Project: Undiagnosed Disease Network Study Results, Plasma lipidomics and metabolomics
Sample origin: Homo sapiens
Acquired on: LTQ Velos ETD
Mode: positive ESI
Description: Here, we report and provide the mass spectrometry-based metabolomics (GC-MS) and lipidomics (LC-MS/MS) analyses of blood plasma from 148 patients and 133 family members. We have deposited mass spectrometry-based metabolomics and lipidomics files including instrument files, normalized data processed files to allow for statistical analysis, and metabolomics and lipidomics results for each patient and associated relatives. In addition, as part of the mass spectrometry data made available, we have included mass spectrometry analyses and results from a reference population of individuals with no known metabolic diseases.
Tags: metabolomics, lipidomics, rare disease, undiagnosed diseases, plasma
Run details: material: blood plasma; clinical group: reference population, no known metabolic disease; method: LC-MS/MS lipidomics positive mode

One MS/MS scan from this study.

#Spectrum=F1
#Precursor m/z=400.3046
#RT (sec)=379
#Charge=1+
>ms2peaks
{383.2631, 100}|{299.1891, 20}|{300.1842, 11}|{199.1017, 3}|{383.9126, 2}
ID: Ion formula C22H42NO5+; adduct and structure open. This scan alone may not settle the call.
